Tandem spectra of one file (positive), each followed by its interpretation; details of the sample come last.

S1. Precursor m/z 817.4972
184.071 4
195.002 4 (C3H9NaO6P+)
427.241 2
427.389 2 (C28H52NaO+)
503.374 1
505.485 2
517.472 4
623.493 2
632.545 2
632.585 1
645.479 14
757.397 1
758.431 1
759.581 1
781.632 1
781.666 1
817.496 100 (C44H75NaO10P+ precursor)
Call: Ion formula probably C44H75NaO10P+. Elutes at 313 s.

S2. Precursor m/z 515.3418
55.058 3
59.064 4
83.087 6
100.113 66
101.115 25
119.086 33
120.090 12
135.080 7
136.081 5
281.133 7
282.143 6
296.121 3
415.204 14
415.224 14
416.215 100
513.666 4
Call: Fragments with one fitting formula: 119.086 C9H11+, 100.113 C6H14N+. Elutes at 45 s.

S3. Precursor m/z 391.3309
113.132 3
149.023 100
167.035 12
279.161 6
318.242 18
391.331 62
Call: Tentative formulas, best first: C22H48O3P+ (45% of fragment height). Elutes at 85 s.

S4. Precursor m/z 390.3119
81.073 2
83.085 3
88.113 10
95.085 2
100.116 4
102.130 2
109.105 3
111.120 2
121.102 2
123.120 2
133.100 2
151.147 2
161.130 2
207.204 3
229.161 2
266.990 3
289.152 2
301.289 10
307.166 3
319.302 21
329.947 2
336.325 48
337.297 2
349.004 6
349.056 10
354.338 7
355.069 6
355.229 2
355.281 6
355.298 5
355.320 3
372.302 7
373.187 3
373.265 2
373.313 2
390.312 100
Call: Neutral losses: H2O to 372.302, HCl to 354.338. Fragments with one fitting formula: 83.085 C6H11+. Elutes at 144 s.

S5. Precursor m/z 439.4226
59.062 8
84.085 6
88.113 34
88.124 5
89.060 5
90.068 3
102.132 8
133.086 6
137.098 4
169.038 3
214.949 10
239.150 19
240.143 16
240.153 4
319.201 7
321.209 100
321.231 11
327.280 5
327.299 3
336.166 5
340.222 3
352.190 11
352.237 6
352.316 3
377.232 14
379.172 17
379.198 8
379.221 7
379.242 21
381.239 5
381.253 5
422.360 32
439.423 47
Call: Fragments with one fitting formula: 89.060 C4H9O2+, 88.113 C5H14N+. Elutes at 143 s.

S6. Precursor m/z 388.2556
83.056 3
87.982 2
88.114 4
89.060 7 (C4H9O2+)
105.071 30 (C8H9+)
106.075 18
121.063 6
122.067 3
129.054 6 (C6H9O3+)
133.086 14 (C6H13O3+)
147.065 7 (C6H11O4+)
177.114 8 (C8H17O4+)
210.185 2
221.137 5
241.184 4
259.192 3 (C14H27O4+)
268.124 7
283.172 3
306.176 2
326.107 2
327.207 6
327.976 5
328.148 7
353.192 5
353.253 3
369.946 6
371.181 3
371.228 63 (C16H35O9+ (loss of NH3))
371.314 9
388.255 100 (C16H38NO9+ precursor)
Call: Tentatively Octaethylene glycol, OCCOCCOCCOCCOCCOCCOCCOCCO (C16H34O9, [M+NH4]+). This scan alone may not settle the call. Elutes at 24 s.
Chance of each structure for C16H34O9 [M+NH4]+: Octaethylene glycol, OCCOCCOCCOCCOCCOCCOCCOCCO, p=51%; not listed, p=49%

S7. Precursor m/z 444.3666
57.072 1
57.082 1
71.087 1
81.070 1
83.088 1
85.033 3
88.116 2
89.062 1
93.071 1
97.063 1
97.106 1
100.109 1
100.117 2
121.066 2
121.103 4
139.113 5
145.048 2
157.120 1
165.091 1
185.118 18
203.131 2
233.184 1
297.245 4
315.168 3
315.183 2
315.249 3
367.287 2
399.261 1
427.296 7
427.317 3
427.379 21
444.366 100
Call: Fragments with one fitting formula: 139.113 C9H15O+, 121.066 C8H9O+, 81.070 C6H9+. Elutes at 98 s.

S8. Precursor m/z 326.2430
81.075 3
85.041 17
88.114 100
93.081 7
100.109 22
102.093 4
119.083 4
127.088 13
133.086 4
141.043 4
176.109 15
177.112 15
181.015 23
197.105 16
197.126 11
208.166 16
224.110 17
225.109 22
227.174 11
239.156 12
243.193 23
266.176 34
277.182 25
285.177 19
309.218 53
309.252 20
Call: Neutral losses: NH3 to 309.218. Fragments with one fitting formula: 127.088 C6H11N2O+, 85.041 C3H5N2O+. Elutes at 72 s.

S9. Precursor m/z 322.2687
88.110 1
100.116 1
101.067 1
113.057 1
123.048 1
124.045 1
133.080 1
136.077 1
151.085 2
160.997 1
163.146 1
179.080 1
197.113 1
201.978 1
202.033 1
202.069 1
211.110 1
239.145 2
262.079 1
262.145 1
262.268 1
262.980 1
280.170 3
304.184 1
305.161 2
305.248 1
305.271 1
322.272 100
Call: Ion formula C18H37NNaO2+; adduct and structure open. This ion alone may not settle the call. Elutes at 137 s.

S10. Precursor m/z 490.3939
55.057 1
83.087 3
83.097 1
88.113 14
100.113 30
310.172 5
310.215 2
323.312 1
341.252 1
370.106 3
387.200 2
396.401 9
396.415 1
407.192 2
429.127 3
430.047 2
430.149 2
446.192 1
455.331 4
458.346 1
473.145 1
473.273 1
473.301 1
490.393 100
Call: Fragments with one fitting formula: 100.113 C6H14N+, 88.113 C5H14N+. Elutes at 141 s.

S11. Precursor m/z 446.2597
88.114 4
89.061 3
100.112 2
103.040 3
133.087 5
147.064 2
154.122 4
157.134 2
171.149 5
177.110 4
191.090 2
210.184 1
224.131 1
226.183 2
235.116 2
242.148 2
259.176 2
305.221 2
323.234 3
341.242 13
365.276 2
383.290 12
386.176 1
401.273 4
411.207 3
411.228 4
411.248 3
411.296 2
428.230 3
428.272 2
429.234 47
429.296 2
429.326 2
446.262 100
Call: Neutral losses: NH3 to 429.234. Fragments with one fitting formula: 89.061 C4H9O2+. Elutes at 20 s.

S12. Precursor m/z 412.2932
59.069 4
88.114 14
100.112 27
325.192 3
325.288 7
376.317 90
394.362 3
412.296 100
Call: Neutral losses: HCl to 376.317. Fragments with one fitting formula: 100.112 C6H14N+. Elutes at 142 s.

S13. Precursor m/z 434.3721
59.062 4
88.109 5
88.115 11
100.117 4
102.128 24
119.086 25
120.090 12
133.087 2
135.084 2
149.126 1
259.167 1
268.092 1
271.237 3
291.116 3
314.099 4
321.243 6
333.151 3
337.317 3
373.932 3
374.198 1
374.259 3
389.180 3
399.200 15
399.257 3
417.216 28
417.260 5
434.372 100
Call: Fragments with one fitting formula: 119.086 C9H11+, 102.128 C6H16N+. Elutes at 53 s.

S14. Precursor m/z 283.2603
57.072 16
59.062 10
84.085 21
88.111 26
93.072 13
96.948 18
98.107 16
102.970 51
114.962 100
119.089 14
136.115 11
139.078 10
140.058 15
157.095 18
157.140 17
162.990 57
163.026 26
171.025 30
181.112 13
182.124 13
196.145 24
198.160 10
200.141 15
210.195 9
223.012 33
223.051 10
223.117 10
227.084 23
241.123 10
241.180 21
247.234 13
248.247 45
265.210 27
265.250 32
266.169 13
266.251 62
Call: Ion formula probably C18H35O2+. This scan alone may not settle the call. Elutes at 160 s.

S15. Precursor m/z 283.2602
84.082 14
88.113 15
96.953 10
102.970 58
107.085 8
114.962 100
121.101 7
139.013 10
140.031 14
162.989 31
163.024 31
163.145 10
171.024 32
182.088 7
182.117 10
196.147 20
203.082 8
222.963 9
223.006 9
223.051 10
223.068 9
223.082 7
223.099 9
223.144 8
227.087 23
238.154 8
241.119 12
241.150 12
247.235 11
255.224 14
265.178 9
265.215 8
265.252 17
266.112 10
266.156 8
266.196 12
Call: Neutral losses: H2O to 265.252. Elutes at 201 s.

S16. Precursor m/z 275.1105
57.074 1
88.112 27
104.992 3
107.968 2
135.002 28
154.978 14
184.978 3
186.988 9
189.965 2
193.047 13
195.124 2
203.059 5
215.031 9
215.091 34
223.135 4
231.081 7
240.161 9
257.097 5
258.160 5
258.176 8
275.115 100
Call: Neutral losses: C2H4O2 to 215.091. Fragments with one fitting formula: 88.112 C5H14N+. Elutes at 21 s.

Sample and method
Run type: pooled QC
Project: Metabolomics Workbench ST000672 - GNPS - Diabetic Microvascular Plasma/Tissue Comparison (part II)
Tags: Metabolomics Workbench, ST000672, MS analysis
